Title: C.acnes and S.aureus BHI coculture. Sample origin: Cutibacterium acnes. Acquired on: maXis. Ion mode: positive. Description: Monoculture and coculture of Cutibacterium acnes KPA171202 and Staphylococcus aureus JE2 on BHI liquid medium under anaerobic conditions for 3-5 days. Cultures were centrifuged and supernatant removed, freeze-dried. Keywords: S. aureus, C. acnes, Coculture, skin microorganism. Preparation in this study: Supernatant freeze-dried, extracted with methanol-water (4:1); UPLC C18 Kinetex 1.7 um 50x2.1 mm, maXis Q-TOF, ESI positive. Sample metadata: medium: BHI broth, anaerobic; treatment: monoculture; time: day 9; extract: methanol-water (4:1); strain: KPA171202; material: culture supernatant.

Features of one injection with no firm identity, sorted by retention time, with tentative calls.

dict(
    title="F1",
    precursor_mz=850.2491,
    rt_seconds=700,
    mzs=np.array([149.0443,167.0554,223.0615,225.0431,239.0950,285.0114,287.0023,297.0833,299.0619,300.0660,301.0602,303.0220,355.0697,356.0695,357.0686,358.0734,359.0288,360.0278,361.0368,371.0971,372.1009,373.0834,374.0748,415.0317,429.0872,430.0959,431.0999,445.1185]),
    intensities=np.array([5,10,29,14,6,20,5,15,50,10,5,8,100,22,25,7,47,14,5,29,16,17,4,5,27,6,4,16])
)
Likely siloxane background ion. Confidence 0.95.

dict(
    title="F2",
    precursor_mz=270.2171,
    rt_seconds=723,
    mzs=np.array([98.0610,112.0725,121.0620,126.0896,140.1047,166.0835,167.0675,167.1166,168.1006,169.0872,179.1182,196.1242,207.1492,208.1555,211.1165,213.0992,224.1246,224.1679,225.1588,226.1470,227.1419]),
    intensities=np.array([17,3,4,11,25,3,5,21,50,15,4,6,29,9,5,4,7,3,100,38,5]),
    annotation=["","","","C7H12NO+","","","","C9H15N2O+","C9H14NO2+","","","","","","","","","","C12H21N2O2+ loss of C2H7N","",""]
)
Likely formula C14H27N3O2 ([M+H]+, ion C14H28N3O2+). This scan alone may not settle the call. Confidence 0.84.

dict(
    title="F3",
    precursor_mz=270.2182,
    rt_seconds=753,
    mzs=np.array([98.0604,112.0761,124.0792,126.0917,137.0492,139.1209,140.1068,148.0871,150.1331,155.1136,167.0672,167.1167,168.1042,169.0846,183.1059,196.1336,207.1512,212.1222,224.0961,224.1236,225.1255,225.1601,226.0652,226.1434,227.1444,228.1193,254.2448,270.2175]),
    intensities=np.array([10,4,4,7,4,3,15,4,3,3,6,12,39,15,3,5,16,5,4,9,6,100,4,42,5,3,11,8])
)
Losses from the precursor: C2H7N to 225.1601. Small ions: 167.1167 C9H15N2O+, 140.1068 C8H14NO+.

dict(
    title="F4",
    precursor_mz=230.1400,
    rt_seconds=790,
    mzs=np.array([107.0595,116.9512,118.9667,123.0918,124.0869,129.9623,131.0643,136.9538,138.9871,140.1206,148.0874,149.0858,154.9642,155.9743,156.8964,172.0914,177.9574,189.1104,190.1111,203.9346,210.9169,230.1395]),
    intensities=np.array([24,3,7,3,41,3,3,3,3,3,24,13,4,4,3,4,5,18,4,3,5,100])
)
Ion formula probably C12H16N5+. This scan alone may not settle the call.

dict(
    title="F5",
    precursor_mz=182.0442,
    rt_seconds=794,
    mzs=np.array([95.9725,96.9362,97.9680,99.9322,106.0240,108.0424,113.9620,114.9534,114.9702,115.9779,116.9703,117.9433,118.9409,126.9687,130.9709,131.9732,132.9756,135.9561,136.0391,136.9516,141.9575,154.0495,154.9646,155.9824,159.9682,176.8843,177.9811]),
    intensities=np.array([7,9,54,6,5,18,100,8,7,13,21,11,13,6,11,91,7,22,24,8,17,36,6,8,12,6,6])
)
Composition C8H8NO4+; not identified further. This scan alone may not settle the call. Much of the strong signal is not assigned to this ion.
